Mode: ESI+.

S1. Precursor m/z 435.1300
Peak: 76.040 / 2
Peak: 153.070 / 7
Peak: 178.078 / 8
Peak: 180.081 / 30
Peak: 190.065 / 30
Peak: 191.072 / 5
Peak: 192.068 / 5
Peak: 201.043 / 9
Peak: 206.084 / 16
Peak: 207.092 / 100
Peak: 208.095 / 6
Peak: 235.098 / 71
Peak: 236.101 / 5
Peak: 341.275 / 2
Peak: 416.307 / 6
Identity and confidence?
Formula candidates: C22H19N4O6+ (score 0.16, explains 92%). Elutes at 4.1 min.

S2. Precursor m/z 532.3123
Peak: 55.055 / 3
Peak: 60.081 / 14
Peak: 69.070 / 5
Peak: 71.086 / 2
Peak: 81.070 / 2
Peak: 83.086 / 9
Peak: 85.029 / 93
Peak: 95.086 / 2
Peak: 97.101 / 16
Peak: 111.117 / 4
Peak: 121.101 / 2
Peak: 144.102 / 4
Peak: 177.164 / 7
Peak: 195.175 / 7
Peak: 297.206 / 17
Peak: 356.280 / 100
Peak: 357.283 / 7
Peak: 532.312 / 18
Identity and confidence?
Tentative composition C26H46NO10+. Elutes at 4.2 min.
Annotated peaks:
  m/z 60.081 C3H10N+
  m/z 69.070 C5H9+
  m/z 83.086 C6H11+
  m/z 85.029 C4H5O2+
  m/z 97.101 C7H13+
  m/z 111.117 C8H15+
  m/z 177.164 C13H21+
  m/z 195.175 C13H23O+
  m/z 297.206 C17H29O4+
  m/z 356.280 C20H38NO4+
  m/z 532.312 C26H46NO10+ (precursor)

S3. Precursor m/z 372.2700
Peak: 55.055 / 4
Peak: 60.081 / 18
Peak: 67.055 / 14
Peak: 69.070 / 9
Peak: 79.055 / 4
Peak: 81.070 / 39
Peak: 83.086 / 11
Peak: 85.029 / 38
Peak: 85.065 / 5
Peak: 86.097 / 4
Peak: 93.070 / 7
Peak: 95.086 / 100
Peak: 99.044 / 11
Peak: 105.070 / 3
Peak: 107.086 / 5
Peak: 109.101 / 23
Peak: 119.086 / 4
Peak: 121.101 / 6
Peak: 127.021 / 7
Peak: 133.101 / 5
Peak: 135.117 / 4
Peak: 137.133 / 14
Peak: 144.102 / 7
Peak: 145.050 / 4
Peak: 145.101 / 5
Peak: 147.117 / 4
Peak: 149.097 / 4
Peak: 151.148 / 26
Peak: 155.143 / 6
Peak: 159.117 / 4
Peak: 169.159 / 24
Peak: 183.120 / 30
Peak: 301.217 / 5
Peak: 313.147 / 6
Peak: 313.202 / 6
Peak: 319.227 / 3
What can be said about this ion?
Fragments with one fitting formula: 169.159 C11H21O+, 155.143 C10H19O+, 151.148 C11H19+, 137.133 C10H17+, 133.101 C10H13+, 121.101 C9H13+, 109.101 C8H13+, 107.086 C8H11+, 99.044 C5H7O2+, 95.086 C7H11+, 93.070 C7H9+, 85.029 C4H5O2+, 83.086 C6H11+, 81.070 C6H9+, 69.070 C5H9+, 67.055 C5H7+, 60.081 C3H10N+. Elutes at 4.2 min.

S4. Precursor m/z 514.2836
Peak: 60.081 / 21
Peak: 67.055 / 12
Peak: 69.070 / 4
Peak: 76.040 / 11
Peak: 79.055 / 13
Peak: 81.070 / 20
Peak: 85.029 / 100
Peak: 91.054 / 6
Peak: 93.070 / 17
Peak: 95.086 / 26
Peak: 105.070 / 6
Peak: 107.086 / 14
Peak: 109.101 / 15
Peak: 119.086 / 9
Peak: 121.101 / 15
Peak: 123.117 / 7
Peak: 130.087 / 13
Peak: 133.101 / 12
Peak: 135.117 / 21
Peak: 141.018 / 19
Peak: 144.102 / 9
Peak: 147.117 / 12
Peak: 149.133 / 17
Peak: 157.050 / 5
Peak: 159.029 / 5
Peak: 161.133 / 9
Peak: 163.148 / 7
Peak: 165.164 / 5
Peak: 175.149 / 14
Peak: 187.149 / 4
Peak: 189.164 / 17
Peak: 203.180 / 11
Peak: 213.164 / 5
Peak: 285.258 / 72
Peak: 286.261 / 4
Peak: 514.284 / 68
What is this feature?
Formula candidates: C26H44NO7S+ (score 0.68, explains 100%). Under C26H44NO7S+: main product ions: 285.258 C21H33+, 213.164 C16H21+, 203.180 C15H23+, 189.164 C14H21+, 187.149 C14H19+, 175.149 C13H19+, 165.164 C12H21+, 163.148 C12H19+, 161.133 C12H17+, 159.029 C6H7O5+, 157.050 C7H9O4+, 149.133 C11H17+, 147.117 C11H15+, 144.102 C7H14NO2+, 141.018 C6H5O4+, 135.117 C10H15+, 133.101 C10H13+, 130.087 C6H12NO2+, 123.117 C9H15+, 121.101 C9H13+, 119.086 C9H11+, 109.101 C8H13+, 107.086 C8H11+, 105.070 C8H9+, 95.086 C7H11+, 93.070 C7H9+, 91.054 C7H7+, 85.029 C4H5O2+, 81.070 C6H9+, 79.055 C6H7+, 76.040 C2H6NO2+, 69.070 C5H9+, 67.055 C5H7+, 60.081 C3H10N+. Elutes at 4.1 min.

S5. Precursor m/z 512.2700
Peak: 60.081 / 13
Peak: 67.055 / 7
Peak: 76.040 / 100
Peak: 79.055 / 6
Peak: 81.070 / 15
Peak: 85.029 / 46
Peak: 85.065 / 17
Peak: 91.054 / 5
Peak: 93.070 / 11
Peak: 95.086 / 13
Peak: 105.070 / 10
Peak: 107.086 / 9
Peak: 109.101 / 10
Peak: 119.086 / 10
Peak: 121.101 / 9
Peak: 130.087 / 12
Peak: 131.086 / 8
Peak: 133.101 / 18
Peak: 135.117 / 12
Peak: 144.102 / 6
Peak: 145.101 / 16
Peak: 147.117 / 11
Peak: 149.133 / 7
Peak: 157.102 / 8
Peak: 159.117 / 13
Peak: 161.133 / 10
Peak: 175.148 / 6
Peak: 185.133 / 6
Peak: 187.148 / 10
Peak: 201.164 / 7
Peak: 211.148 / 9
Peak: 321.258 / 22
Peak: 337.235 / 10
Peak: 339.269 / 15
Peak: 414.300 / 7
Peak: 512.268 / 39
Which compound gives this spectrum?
Tentative composition C26H42NO7S+. Class: Steroids and steroid derivatives. Elutes at 4.1 min.
Possible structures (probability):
  CC(CCC(=O)NCC(=O)O)C1CCC2C3CC=C4CC(OS(=O)(=O)O)CCC4(C)C3CCC12C as [M+H]+: 0.27
  CC(CCC(=O)NCC(=O)O)C1CCC2C3C(O)CC4CC(OS(=O)(=O)O)CCC4(C)C3CCC12C as [M+H-H2O]+: 0.05
  not listed: 0.68
Annotated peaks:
  m/z 60.081 C3H10N+
  m/z 67.055 C5H7+
  m/z 76.040 C2H6NO2+
  m/z 79.055 C6H7+
  m/z 81.070 C6H9+
  m/z 85.029 C4H5O2+
  m/z 85.065 C5H9O+
  m/z 91.054 C7H7+
  m/z 93.070 C7H9+
  m/z 95.086 C7H11+
  m/z 105.070 C8H9+
  m/z 107.086 C8H11+
  m/z 109.101 C8H13+
  m/z 119.086 C9H11+
  m/z 121.101 C9H13+
  m/z 130.087 C6H12NO2+
  m/z 131.086 C10H11+
  m/z 133.101 C10H13+
  m/z 135.117 C10H15+
  m/z 144.102 C7H14NO2+
  m/z 145.101 C11H13+
  m/z 147.117 C11H15+
  m/z 149.133 C11H17+
  m/z 157.102 C12H13+
  m/z 159.117 C12H15+
  m/z 161.133 C12H17+
  m/z 175.148 C13H19+
  m/z 185.133 C14H17+
  m/z 187.148 C14H19+
  m/z 201.164 C15H21+
  m/z 211.148 C16H19+
  m/z 321.258 C24H33+
  m/z 339.269 C24H35O+
  m/z 414.300 C26H40NO3+ (loss of H2O4S)
  m/z 512.268 C26H42NO7S+ (precursor)

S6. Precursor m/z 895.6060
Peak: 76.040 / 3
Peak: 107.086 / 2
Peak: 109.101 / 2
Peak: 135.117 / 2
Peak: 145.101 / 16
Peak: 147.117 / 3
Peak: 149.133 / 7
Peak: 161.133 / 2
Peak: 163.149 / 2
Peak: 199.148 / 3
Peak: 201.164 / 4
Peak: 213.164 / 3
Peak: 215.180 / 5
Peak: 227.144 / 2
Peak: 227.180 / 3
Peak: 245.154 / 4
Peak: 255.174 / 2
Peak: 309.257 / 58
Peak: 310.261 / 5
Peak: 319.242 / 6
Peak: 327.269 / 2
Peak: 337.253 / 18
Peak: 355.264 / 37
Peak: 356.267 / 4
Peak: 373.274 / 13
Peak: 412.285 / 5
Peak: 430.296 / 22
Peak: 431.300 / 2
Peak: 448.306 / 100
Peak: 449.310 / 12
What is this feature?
Tentative composition C52H83N2O10+. Class: Steroids and steroid derivatives. Elutes at 4.2 min.
Annotated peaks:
  m/z 145.101 C11H13+
  m/z 149.133 C11H17+
  m/z 215.180 C16H23+
  m/z 309.257 C23H33+
  m/z 319.242 C24H31+
  m/z 337.253 C24H33O+
  m/z 355.264 C24H35O2+
  m/z 373.274 C24H37O3+
  m/z 412.285 C26H38NO3+
  m/z 430.296 C26H40NO4+
  m/z 448.306 C26H42NO5+

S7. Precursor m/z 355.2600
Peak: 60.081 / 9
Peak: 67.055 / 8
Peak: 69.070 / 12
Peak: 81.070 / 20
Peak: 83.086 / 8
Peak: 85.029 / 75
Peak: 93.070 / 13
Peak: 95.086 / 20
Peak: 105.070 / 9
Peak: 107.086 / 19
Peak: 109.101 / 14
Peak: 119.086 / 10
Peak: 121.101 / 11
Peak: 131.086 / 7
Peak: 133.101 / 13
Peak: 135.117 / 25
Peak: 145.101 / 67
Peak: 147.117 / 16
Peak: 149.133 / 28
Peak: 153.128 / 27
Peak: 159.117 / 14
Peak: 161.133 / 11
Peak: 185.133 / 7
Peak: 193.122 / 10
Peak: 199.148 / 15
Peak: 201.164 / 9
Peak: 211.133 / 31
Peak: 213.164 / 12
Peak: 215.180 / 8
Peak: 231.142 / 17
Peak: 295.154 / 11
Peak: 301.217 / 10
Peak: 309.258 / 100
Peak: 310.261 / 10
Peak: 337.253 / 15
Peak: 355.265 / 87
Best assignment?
Fragments with one fitting formula: 161.133 C12H17+, 159.117 C12H15+, 153.128 C10H17O+, 149.133 C11H17+, 147.117 C11H15+, 145.101 C11H13+, 135.117 C10H15+, 133.101 C10H13+, 131.086 C10H11+, 121.101 C9H13+, 119.086 C9H11+, 109.101 C8H13+, 107.086 C8H11+, 105.070 C8H9+, 95.086 C7H11+, 93.070 C7H9+, 85.029 C4H5O2+, 83.086 C6H11+, 81.070 C6H9+, 69.070 C5H9+, 67.055 C5H7+, 60.081 C3H10N+. Elutes at 4.2 min.

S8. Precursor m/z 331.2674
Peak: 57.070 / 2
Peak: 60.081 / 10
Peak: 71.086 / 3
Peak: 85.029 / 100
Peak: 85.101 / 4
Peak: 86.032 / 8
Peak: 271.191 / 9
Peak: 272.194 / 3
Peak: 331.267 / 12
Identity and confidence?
Composition C18H36NO4+; not identified further. Class: Fatty Acyls. What was isolated is the M+1 isotope of that ion. Elutes at 4.2 min.

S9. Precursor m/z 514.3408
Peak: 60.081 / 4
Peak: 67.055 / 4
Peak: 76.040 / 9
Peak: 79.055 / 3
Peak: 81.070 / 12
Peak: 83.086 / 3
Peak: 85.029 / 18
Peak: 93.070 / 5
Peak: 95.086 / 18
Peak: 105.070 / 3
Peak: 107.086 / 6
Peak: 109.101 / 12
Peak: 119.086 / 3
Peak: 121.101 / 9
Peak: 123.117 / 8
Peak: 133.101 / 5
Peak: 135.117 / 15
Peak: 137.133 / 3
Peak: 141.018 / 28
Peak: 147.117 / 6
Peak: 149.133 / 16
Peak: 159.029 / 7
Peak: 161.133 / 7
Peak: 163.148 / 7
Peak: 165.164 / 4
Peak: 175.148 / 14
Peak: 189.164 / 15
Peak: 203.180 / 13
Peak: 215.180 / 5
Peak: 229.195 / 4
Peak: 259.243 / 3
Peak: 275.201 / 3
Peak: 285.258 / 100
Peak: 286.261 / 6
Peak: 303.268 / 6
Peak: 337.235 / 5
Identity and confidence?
Tentatively Pregnanediol glucuronide, CC(O)C1CCC2C3CCC4CC(OC5OC(C(=O)O)C(O)C(O)C5O)CCC4(C)C3CCC12C or a related isomer (C27H44O8, [M+NH4]+). Class: Steroids and steroid derivatives. Elutes at 4.2 min.
Possible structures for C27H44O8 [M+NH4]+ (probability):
  Pregnanediol glucuronide, CC(O)C1CCC2C3CCC4CC(OC5OC(C(=O)O)C(O)C(O)C5O)CCC4(C)C3CCC12C: 0.57
  CC(O)C1CCC2C3CCC4CC(OC5C(O)OC(C(=O)O)C(O)C5O)CCC4(C)C3CCC12C: 0.04
  CC1CC2CC(OC3OC(C(=O)O)C(O)C(O)C3O)CCC2(C)C2CCC3(C)C(CCC3(C)O)C12: 0.03
  CC(OC1OC(C(=O)O)C(O)C(O)C1O)C1CCC2C3CCC4CC(O)CCC4(C)C3CCC12C (in silico): 0.03
  not listed: 0.33
Annotated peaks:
  m/z 67.055 C5H7+
  m/z 81.070 C6H9+
  m/z 85.029 C4H5O2+
  m/z 93.070 C7H9+
  m/z 95.086 C7H11+
  m/z 107.086 C8H11+
  m/z 109.101 C8H13+
  m/z 121.101 C9H13+
  m/z 123.117 C9H15+
  m/z 133.101 C10H13+
  m/z 135.117 C10H15+
  m/z 141.018 C6H5O4+
  m/z 147.117 C11H15+
  m/z 149.133 C11H17+
  m/z 159.029 C6H7O5+
  m/z 161.133 C12H17+
  m/z 163.148 C12H19+
  m/z 165.164 C12H21+
  m/z 175.148 C13H19+
  m/z 189.164 C14H21+
  m/z 203.180 C15H23+
  m/z 215.180 C16H23+
  m/z 229.195 C17H25+
  m/z 285.258 C21H33+
  m/z 303.268 C21H35O+

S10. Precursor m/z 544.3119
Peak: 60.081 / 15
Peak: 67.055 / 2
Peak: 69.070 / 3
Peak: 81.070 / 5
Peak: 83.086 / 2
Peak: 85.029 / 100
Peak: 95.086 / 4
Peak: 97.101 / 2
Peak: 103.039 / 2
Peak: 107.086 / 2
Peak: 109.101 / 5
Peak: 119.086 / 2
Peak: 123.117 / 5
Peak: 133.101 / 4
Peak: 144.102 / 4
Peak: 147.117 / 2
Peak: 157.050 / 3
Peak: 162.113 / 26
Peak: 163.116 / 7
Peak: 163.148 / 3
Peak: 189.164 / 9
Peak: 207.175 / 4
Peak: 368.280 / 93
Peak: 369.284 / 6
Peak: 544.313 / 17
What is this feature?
C27H46NO10+; most likely C27H45NO10 as [M+H]+. No structure assigned. Elutes at 4.2 min.
Annotated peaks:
  m/z 60.081 C3H10N+
  m/z 81.070 C6H9+
  m/z 85.029 C4H5O2+
  m/z 109.101 C8H13+
  m/z 123.117 C9H15+
  m/z 162.113 C7H16NO3+
  m/z 189.164 C14H21+
  m/z 368.280 C21H38NO4+
  m/z 544.313 C27H46NO10+ (precursor)

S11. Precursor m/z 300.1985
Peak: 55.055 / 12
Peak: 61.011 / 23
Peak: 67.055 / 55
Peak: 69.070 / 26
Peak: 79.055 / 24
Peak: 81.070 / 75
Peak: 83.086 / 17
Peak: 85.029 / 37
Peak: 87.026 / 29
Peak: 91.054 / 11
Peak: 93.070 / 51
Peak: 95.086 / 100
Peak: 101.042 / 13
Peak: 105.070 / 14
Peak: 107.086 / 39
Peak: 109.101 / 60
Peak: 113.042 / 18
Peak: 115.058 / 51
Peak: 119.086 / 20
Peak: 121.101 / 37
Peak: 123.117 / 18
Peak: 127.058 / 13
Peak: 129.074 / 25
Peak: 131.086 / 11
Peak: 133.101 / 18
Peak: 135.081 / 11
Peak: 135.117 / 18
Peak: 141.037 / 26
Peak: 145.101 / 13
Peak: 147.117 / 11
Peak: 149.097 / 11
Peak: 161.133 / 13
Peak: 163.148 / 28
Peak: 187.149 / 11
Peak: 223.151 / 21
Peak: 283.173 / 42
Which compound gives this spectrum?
Tentative composition C16H30NO2S+. Elutes at 4.2 min.
Annotated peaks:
  m/z 55.055 C4H7+
  m/z 61.011 C2H5S+
  m/z 67.055 C5H7+
  m/z 69.070 C5H9+
  m/z 79.055 C6H7+
  m/z 81.070 C6H9+
  m/z 83.086 C6H11+
  m/z 85.029 C4H5O2+
  m/z 87.026 C4H7S+
  m/z 91.054 C7H7+
  m/z 93.070 C7H9+
  m/z 95.086 C7H11+
  m/z 101.042 C5H9S+
  m/z 105.070 C8H9+
  m/z 107.086 C8H11+
  m/z 109.101 C8H13+
  m/z 113.042 C6H9S+
  m/z 115.058 C6H11S+
  m/z 119.086 C9H11+
  m/z 121.101 C9H13+
  m/z 123.117 C9H15+
  m/z 127.058 C7H11S+
  m/z 129.074 C7H13S+
  m/z 131.086 C10H11+
  m/z 133.101 C10H13+
  m/z 135.081 C9H11O+
  m/z 135.117 C10H15+
  m/z 141.037 C7H9OS+
  m/z 145.101 C11H13+
  m/z 147.117 C11H15+
  m/z 149.097 C10H13O+
  m/z 161.133 C12H17+
  m/z 163.148 C12H19+
  m/z 187.149 C14H19+
  m/z 223.151 C14H23S+ (loss of C2H7NO2)
  m/z 283.173 C16H27O2S+ (loss of NH3)

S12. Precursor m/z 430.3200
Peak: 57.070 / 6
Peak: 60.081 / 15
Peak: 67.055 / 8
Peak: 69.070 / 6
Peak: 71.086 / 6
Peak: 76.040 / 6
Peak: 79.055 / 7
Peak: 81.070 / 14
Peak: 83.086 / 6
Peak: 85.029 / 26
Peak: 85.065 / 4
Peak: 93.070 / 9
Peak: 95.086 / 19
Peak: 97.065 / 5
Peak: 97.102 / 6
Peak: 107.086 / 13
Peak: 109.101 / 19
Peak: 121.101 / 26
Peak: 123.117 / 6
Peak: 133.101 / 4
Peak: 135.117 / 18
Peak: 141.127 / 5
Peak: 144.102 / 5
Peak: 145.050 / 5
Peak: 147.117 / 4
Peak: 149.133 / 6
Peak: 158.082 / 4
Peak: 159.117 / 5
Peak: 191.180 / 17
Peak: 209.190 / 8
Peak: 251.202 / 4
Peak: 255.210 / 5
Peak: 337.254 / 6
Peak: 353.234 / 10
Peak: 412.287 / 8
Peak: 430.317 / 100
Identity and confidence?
C23H44NO6+; most likely C23H43NO6 as [M+H]+. No structure assigned. Class: Fatty Acyls. Elutes at 4.2 min.
Annotated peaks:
  m/z 57.070 C4H9+
  m/z 60.081 C3H10N+
  m/z 67.055 C5H7+
  m/z 69.070 C5H9+
  m/z 71.086 C5H11+
  m/z 76.040 C2H6NO2+
  m/z 79.055 C6H7+
  m/z 81.070 C6H9+
  m/z 83.086 C6H11+
  m/z 85.029 C4H5O2+
  m/z 85.065 C5H9O+
  m/z 93.070 C7H9+
  m/z 95.086 C7H11+
  m/z 97.065 C6H9O+
  m/z 97.102 C7H13+
  m/z 107.086 C8H11+
  m/z 109.101 C8H13+
  m/z 121.101 C9H13+
  m/z 123.117 C9H15+
  m/z 133.101 C10H13+
  m/z 135.117 C10H15+
  m/z 141.127 C9H17O+
  m/z 144.102 C7H14NO2+
  m/z 145.050 C6H9O4+
  m/z 147.117 C11H15+
  m/z 149.133 C11H17+
  m/z 158.082 C7H12NO3+
  m/z 159.117 C12H15+
  m/z 191.180 C14H23+
  m/z 209.190 C14H25O+
  m/z 251.202 C16H27O2+
  m/z 353.234 C20H33O5+ (loss of C3H11NO)
  m/z 430.317 C23H44NO6+ (precursor)

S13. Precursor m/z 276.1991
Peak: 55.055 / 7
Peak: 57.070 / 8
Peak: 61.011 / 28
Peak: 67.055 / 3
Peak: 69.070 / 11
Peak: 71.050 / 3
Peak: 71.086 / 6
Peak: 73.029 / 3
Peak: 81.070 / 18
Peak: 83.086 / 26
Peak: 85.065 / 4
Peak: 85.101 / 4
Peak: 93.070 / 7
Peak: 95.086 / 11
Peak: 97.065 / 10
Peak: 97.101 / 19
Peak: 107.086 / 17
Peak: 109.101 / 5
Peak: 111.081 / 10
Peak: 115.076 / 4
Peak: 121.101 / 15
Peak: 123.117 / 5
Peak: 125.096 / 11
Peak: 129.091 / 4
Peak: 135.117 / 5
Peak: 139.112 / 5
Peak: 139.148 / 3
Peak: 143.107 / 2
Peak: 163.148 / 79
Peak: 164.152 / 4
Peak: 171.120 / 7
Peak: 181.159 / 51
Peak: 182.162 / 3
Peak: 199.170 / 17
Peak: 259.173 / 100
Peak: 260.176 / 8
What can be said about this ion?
Mass differences fit NH3 to 259.173. Formula candidates: C14H30NO2S+ (score 0.84, explains 97%). Top candidate: [M+H]+ of C14H29NO2S. Under C14H30NO2S+: fragments: 259.173 C14H27O2S+, 199.170 C12H23O2+, 181.159 C12H21O+, 171.120 C10H19S+, 163.148 C12H19+, 139.112 C9H15O+, 135.117 C10H15+, 125.096 C8H13O+, 123.117 C9H15+, 121.101 C9H13+, 115.076 C6H11O2+, 111.081 C7H11O+, 109.101 C8H13+, 107.086 C8H11+, 97.101 C7H13+, 97.065 C6H9O+, 95.086 C7H11+, 93.070 C7H9+, 85.101 C6H13+, 83.086 C6H11+, 81.070 C6H9+, 71.086 C5H11+, 69.070 C5H9+, 61.011 C2H5S+, 57.070 C4H9+, 55.055 C4H7+. Elutes at 4.2 min.

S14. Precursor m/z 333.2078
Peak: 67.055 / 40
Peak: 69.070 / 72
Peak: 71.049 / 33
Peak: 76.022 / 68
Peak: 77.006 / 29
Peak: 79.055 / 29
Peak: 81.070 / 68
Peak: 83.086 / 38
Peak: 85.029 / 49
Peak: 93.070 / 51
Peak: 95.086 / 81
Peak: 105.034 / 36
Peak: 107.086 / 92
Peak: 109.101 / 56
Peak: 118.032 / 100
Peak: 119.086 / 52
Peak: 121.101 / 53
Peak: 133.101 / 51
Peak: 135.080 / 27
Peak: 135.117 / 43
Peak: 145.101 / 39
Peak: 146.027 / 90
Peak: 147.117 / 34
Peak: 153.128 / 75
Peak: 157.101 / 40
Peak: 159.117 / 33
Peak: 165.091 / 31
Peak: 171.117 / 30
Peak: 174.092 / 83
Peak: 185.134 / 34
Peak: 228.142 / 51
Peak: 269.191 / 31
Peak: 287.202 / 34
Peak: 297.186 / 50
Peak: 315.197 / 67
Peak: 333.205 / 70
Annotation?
Composition C20H29O4+; not identified further. Elutes at 4.1 min.
Annotated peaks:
  m/z 67.055 C5H7+
  m/z 69.070 C5H9+
  m/z 71.049 C4H7O+
  m/z 79.055 C6H7+
  m/z 81.070 C6H9+
  m/z 83.086 C6H11+
  m/z 85.029 C4H5O2+
  m/z 93.070 C7H9+
  m/z 95.086 C7H11+
  m/z 105.034 C7H5O+
  m/z 107.086 C8H11+
  m/z 109.101 C8H13+
  m/z 119.086 C9H11+
  m/z 121.101 C9H13+
  m/z 133.101 C10H13+
  m/z 135.080 C9H11O+
  m/z 135.117 C10H15+
  m/z 145.101 C11H13+
  m/z 147.117 C11H15+
  m/z 153.128 C10H17O+
  m/z 157.101 C12H13+
  m/z 159.117 C12H15+
  m/z 165.091 C10H13O2+
  m/z 171.117 C13H15+
  m/z 185.134 C14H17+
  m/z 269.191 C19H25O+ (loss of CH2O2 + H2O)
  m/z 287.202 C19H27O2+ (loss of CH2O2)
  m/z 297.186 C20H25O2+ (loss of 2 H2O)
  m/z 315.197 C20H27O3+ (loss of H2O)
  m/z 333.205 C20H29O4+ (precursor)

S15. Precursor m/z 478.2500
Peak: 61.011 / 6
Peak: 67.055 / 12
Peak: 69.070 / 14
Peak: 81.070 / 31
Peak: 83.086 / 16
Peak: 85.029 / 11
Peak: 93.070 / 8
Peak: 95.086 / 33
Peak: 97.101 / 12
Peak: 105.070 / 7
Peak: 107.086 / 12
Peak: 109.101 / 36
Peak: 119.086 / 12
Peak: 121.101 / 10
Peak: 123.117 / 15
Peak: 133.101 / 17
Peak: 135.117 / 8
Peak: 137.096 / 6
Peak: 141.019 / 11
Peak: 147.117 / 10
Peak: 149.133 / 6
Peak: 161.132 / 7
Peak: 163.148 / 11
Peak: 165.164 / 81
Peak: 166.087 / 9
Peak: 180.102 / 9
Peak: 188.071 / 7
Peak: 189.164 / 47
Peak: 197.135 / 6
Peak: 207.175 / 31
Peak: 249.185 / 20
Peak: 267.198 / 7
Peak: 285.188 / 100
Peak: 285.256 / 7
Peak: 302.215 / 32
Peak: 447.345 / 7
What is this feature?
Fragments with one fitting formula: 165.164 C12H21+, 163.148 C12H19+, 161.132 C12H17+, 149.133 C11H17+, 147.117 C11H15+, 137.096 C9H13O+, 135.117 C10H15+, 133.101 C10H13+, 123.117 C9H15+, 121.101 C9H13+, 119.086 C9H11+, 109.101 C8H13+, 107.086 C8H11+, 105.070 C8H9+, 97.101 C7H13+, 95.086 C7H11+, 93.070 C7H9+, 85.029 C4H5O2+, 83.086 C6H11+, 81.070 C6H9+, 69.070 C5H9+, 67.055 C5H7+. Elutes at 4.1 min.

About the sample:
Source: Homo sapiens
MS platform: Q Exactive
Method: C18 positive ESI, Q Exactive
Material: urine
Clinical group: healthy
Extract: methanol
Project: Amerindians UrbanizationGradient
